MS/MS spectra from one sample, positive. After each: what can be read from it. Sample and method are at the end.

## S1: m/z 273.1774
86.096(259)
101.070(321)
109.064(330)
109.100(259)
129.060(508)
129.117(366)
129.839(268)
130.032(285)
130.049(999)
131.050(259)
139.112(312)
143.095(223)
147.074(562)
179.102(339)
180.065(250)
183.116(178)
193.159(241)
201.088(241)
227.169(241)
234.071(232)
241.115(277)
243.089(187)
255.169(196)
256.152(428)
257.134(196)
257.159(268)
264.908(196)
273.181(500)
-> Best ion formula, uncertain: C13H25N2O4+. This scan alone may not settle the call. Retention 210 s.

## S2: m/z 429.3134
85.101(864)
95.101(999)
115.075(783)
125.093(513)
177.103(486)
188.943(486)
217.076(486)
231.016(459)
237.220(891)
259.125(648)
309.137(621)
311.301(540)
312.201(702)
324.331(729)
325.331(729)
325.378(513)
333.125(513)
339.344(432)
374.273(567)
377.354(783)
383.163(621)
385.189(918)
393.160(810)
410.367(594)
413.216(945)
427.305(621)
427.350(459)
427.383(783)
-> Best ion formula, uncertain: C22H46NaO6+. This ion alone may not settle the call. Retention 403 s.

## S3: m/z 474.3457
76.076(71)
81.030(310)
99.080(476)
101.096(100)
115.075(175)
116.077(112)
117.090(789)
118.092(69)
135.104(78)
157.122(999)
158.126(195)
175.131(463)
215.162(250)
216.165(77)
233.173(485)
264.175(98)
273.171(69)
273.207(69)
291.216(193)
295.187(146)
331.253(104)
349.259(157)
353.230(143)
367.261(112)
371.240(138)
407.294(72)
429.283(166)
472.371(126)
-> Low-mass fragments fit 76.076 C3H10NO+. Retention 449 s.

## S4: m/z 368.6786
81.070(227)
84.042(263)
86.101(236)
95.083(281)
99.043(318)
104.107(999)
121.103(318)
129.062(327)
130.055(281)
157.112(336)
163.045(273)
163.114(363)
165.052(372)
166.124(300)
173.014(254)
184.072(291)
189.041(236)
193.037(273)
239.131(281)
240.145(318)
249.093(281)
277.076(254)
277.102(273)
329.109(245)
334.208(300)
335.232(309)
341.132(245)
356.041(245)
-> Low-mass fragments fit 121.103 C9H13+, 104.107 C5H14NO+. Possible markers: 104.107 (choline). Retention 232 s.

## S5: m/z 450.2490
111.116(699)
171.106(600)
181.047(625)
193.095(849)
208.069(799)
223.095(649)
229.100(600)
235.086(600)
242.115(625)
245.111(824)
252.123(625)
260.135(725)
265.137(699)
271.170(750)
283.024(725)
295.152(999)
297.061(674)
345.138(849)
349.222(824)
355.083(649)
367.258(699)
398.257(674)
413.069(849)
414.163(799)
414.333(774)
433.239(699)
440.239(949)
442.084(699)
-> Best ion formula, uncertain: C24H36NO7+. This ion alone may not settle the call. Some main peaks are unassigned, so the spectrum may be mixed. Retention 215 s.

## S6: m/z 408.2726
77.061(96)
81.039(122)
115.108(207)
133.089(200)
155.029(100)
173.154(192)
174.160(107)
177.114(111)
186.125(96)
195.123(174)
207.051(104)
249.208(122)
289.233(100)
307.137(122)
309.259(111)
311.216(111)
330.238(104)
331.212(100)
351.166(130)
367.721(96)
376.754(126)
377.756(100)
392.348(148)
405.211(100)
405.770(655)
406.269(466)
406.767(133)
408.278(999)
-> Low-mass fragments fit 174.160 C8H20N3O+, 77.061 C3H9O2+. Retention 441 s.

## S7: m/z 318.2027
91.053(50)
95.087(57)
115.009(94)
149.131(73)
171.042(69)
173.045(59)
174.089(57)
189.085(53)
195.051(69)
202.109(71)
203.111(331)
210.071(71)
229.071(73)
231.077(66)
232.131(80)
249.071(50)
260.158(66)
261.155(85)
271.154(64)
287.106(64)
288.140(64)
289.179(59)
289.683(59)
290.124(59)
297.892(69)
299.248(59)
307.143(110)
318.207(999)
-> Best ion formula, uncertain: C19H28NO3+. This scan alone may not settle the call. Retention 395 s.

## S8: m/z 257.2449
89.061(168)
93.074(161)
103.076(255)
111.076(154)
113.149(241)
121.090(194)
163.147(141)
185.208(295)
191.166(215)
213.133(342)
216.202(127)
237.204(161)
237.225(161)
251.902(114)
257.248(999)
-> Best ion formula, uncertain: C16H33O2+. This scan alone may not settle the call. Some main peaks are unassigned, so the spectrum may be mixed. Retention 458 s.

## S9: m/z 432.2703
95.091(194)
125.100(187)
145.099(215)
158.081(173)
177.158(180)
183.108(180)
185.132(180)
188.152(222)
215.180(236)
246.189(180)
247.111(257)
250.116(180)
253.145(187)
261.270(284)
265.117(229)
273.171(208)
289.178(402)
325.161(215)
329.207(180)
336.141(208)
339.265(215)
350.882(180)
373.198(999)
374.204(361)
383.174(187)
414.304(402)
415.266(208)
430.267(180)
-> Precursor loses C3H9N to 373.198. Retention 270 s.

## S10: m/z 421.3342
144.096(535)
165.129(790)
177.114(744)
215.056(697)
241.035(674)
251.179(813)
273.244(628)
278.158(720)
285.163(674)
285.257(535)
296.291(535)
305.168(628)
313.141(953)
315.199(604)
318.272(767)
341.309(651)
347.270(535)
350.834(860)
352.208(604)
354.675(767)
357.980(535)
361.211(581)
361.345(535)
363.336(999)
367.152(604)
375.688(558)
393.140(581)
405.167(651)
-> Ion formula C23H46N2NaO3+; adduct and structure open. This ion alone may not settle the call. Some main peaks are unassigned, so the spectrum may be mixed. Retention 349 s.

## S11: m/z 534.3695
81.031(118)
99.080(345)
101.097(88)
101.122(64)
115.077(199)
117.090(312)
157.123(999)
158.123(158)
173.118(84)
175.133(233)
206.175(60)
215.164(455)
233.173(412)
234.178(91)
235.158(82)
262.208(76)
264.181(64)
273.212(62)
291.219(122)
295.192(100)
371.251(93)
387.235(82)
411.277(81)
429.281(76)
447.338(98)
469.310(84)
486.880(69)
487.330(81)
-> Low-mass fragments fit 115.077 C6H11O2+. Ranked ion formulas (unconfirmed): C33H48N3O3+ 0.10. Retention 470 s.

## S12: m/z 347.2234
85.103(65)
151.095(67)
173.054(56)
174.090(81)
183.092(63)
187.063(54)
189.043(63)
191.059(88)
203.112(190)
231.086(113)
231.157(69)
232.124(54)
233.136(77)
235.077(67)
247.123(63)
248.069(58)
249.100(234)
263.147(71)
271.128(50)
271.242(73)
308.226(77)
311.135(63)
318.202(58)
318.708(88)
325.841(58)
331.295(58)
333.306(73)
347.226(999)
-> Low-mass fragments fit 173.054 C6H9N2O4+, 85.103 C6H13+. Retention 410 s.

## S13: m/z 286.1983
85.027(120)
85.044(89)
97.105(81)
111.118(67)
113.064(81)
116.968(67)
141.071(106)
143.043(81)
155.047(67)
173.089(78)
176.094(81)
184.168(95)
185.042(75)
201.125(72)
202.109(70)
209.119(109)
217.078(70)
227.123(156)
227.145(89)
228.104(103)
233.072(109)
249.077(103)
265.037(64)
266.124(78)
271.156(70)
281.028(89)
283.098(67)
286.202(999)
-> Best ion formula, uncertain: C15H28NO4+. This scan alone may not settle the call. Retention 198 s.

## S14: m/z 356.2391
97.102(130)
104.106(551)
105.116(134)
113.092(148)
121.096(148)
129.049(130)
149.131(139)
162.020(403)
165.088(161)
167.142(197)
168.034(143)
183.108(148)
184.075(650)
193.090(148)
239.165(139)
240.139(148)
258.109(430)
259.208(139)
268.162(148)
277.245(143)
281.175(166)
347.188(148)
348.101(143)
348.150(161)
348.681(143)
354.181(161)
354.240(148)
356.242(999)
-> Low-mass fragments fit 104.106 C5H14NO+, 97.102 C7H13+. Possible markers: 104.106 (choline). Retention 224 s.

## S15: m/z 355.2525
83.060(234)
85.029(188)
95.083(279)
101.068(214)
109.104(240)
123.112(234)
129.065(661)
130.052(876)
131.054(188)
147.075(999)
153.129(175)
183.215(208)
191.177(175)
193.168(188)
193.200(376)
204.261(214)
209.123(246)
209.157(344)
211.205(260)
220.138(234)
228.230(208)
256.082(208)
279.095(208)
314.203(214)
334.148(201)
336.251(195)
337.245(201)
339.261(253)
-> Precursor loses H2O to 337.245, C6H10O5 to 193.200. Low-mass fragments fit 147.075 C5H11N2O3+. Retention 315 s.

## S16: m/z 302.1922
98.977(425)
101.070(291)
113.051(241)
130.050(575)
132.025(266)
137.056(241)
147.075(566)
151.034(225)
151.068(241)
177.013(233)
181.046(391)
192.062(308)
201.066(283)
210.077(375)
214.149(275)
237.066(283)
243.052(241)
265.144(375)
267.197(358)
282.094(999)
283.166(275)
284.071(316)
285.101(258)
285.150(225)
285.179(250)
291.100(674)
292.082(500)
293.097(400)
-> Best ion formula, uncertain: C15H28NO5+. This scan alone may not settle the call. Some main peaks are unassigned, so the spectrum may be mixed. Retention 178 s.

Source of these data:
Organism or sample type: Homo sapiens
Instrument: maXis
Sample: material: skin swab, armpit; method: reverse phase C18, positive ESI, Maxis Impact II; time: Week 4; clinical group: healthy
Project: Lululemon clothes study
Tags: clothes, beauty
